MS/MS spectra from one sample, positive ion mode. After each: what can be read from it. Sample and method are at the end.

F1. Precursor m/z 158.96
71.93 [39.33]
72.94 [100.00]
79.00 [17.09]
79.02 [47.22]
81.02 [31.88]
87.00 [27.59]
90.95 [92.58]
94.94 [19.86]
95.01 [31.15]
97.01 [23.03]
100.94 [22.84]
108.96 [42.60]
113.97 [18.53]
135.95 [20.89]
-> Reads as inorganic or metal-containing ion. RT 8.0 min.

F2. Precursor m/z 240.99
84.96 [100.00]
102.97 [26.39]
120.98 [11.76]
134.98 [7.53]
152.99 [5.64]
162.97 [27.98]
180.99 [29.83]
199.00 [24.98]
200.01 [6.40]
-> Reads as inorganic or metal-containing ion. RT 3.5 min.

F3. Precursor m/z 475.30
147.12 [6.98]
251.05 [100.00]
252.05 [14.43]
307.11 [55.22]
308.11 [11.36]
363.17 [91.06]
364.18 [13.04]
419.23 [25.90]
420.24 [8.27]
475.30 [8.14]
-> Fragments: 419.23 C24H36O4P+, 363.17 C20H28O4P+, 307.11 C16H20O4P+. C28H44O4P+; most likely C28H43O4P as [M+H]+. No structure assigned. Class: Organic phosphoric acids and derivatives. RT 4.8 min.
Possible structures for C28H43O4P [M+H]+ (probability): bis(2,4-ditert-butylphenyl) hydrogen phosphate, CC(C)(C)c1ccc(OP(=O)(O)Oc2ccc(C(C)(C)C)cc2C(C)(C)C)c(C(C)(C)C)c1 0.30; bis(2,6-ditert-butylphenyl) hydrogen phosphate, CC(C)(C)c1cccc(C(C)(C)C)c1OP(=O)(O)Oc1c(C(C)(C)C)cccc1C(C)(C)C 0.07; CC(C)(C)CC(C)(C)c1ccc(OP(=O)(O)Oc2ccc(C(C)(C)CC(C)(C)C)cc2)cc1 0.04; bis(3,5-ditert-butylphenyl) hydrogen phosphate, CC(C)(C)c1cc(OP(=O)(O)Oc2cc(C(C)(C)C)cc(C(C)(C)C)c2)cc(C(C)(C)C)c1 0.03; not listed 0.56

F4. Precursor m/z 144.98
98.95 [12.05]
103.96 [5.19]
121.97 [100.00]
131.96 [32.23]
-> Likely chromium adduct ion: CrC2H7NO3+. This scan alone may not settle the call. RT 7.6 min.

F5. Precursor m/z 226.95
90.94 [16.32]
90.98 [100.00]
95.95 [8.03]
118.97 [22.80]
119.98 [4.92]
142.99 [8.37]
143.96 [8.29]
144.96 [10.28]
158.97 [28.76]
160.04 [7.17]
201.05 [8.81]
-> Likely salt cluster ion: C3HO4F3Na3+. This scan alone may not settle the call. RT 7.4 min.

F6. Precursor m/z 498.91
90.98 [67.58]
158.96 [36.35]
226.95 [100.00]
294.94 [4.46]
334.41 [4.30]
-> Likely salt cluster ion: C7H3O10F6Na6+. RT 7.5 min.

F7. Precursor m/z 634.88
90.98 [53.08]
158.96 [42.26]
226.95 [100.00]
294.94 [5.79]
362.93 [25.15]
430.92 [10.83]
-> Reads as inorganic or metal-containing ion. RT 7.8 min.

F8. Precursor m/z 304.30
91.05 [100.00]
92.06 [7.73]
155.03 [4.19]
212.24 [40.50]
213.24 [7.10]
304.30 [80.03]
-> Peaks explained: 212.24 C14H30N+, 91.05 C7H7+. Best ion formula, uncertain: C21H38N+. RT 3.7 min.

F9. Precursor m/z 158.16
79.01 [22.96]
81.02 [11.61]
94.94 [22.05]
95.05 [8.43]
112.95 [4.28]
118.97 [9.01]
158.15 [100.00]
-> Best ion formula, uncertain: C9H20NO+. This scan alone may not settle the call. RT 5.1 min.

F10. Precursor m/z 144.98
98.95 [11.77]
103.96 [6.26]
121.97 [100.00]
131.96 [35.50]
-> Likely chromium adduct ion: CrC2H7NO3+. This scan alone may not settle the call. RT 6.7 min.

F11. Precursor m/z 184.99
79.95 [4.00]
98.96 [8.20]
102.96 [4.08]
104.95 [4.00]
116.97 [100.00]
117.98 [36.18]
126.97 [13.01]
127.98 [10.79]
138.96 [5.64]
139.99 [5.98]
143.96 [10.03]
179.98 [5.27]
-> Reads as inorganic or metal-containing ion. RT 6.4 min.

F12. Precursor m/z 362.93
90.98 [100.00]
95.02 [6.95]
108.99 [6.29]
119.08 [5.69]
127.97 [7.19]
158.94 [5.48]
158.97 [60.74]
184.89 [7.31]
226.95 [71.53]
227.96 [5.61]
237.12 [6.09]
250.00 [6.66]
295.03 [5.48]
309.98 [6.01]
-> Reads as inorganic or metal-containing ion. RT 7.5 min.

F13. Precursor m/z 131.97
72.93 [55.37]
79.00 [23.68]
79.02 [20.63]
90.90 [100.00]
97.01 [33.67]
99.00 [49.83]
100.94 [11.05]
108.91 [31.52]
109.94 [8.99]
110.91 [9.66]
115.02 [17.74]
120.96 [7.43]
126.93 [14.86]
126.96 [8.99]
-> Reads as inorganic or metal-containing ion. This scan alone may not settle the call. RT 7.9 min.

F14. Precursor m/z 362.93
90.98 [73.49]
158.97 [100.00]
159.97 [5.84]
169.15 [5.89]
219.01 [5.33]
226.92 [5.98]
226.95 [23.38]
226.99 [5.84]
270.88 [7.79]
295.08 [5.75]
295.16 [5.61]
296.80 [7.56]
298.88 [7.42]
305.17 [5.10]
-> Likely salt cluster ion: C2H9O10SNa6+. RT 6.8 min.

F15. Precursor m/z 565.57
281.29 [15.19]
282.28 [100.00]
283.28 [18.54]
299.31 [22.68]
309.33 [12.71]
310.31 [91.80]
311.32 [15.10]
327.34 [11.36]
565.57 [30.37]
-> [M+H]+ of C36H72N2O2; a weak lead is N-[2-(hexadecanoylamino)ethyl]octadecanamide, CCCCCCCCCCCCCCCCCC(=O)NCCNC(=O)CCCCCCCCCCCCCCC or something close to it. This scan alone may not settle the call. RT 5.6 min.
Possible structures for C36H72N2O2 [M+H]+ (probability): N-[2-(hexadecanoylamino)ethyl]octadecanamide, CCCCCCCCCCCCCCCCCC(=O)NCCNC(=O)CCCCCCCCCCCCCCC 0.60; not listed 0.40

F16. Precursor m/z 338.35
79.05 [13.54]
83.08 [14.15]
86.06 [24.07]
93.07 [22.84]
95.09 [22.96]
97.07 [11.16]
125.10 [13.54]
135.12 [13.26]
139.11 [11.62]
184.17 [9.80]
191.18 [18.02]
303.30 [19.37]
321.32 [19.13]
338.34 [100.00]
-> Likely the lipid FA 22:1 amide (C22H43NO, [M+H]+). This scan alone may not settle the call. RT 5.3 min.

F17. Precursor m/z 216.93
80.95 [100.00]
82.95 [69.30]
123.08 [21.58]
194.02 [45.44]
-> Likely salt cluster ion: C2O2ClF3Na3+. This scan alone may not settle the call. RT 7.7 min.

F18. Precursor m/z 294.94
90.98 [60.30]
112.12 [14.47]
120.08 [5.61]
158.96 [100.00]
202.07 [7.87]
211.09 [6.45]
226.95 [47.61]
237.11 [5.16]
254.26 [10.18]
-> Likely salt cluster ion: C4O4F6Na3+. RT 7.7 min.

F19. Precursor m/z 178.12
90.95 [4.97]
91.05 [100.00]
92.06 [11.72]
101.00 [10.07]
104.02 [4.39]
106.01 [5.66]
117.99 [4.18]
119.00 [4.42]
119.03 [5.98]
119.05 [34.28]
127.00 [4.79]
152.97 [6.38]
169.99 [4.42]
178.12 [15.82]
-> Best ion formula, uncertain: C11H16NO+. This scan alone may not settle the call. RT 3.6 min.

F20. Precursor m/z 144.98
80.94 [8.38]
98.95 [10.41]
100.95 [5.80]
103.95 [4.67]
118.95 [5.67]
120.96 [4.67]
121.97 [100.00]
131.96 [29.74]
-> Best ion formula, uncertain: C5H2N2NaS+. This scan alone may not settle the call. RT 5.9 min.

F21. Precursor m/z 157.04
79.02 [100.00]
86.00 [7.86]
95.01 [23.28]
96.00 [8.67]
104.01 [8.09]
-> Best ion formula, uncertain: C4H13O2S2+. This scan alone may not settle the call. RT 3.5 min.

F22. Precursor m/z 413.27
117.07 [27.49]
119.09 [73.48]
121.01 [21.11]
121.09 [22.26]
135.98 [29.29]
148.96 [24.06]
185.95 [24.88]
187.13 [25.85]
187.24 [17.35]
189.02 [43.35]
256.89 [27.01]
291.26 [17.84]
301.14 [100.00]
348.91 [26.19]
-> The ion is C24H38NaO4+. This scan alone may not settle the call. RT 5.2 min.

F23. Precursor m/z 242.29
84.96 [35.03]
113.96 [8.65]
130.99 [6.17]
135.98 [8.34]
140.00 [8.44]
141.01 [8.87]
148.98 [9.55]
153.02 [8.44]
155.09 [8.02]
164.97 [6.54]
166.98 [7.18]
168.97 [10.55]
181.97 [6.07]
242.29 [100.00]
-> Best ion formula, uncertain: C16H36N+. This scan alone may not settle the call. RT 3.8 min.

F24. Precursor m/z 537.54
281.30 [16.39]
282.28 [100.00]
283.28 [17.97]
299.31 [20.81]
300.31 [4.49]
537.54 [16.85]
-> Fragment formulas: 299.31 C18H39N2O+, 282.28 C18H36NO+. [M+H]+ of C34H68N2O2; a weak lead is N-[2-(hexadecanoylamino)ethyl]hexadecanamide, CCCCCCCCCCCCCCCC(=O)NCCNC(=O)CCCCCCCCCCCCCCC or something close to it. Class: Fatty Acyls. RT 7.2 min.
Possible structures for C34H68N2O2 [M+H]+ (probability): N-[2-(hexadecanoylamino)ethyl]hexadecanamide, CCCCCCCCCCCCCCCC(=O)NCCNC(=O)CCCCCCCCCCCCCCC 0.68; not listed 0.32

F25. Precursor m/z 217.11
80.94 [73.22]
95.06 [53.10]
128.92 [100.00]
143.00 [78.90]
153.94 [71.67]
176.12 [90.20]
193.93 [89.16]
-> Reads as inorganic or metal-containing ion. This scan alone may not settle the call. RT 5.8 min.

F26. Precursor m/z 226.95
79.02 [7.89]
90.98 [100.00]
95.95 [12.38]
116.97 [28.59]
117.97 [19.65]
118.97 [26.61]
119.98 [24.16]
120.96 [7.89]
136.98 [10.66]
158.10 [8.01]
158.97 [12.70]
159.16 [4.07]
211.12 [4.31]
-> Reads as inorganic or metal-containing ion. This scan alone may not settle the call. RT 7.0 min.

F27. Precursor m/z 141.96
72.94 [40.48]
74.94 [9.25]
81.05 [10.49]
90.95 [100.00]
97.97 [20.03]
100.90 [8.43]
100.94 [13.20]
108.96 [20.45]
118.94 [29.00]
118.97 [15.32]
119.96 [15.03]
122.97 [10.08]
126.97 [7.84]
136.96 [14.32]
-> Reads as inorganic or metal-containing ion. RT 7.9 min.

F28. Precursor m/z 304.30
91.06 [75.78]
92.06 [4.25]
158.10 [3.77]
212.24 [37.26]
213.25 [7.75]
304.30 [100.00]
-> Main product ions: 212.24 C14H30N+, 91.06 C7H7+. Best ion formula, uncertain: C21H38N+. RT 7.7 min.

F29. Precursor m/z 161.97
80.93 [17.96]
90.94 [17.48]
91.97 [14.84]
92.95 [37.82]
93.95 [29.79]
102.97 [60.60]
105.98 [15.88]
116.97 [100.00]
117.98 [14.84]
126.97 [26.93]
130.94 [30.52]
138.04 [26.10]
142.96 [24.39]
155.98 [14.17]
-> Reads as inorganic or metal-containing ion. This scan alone may not settle the call. RT 7.9 min.

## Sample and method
Acquired on: Maxis II HD Bruker q-TOF
Preparation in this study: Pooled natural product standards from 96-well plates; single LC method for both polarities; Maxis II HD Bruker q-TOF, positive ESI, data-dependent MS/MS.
Sample metadata: run type: standard
Project: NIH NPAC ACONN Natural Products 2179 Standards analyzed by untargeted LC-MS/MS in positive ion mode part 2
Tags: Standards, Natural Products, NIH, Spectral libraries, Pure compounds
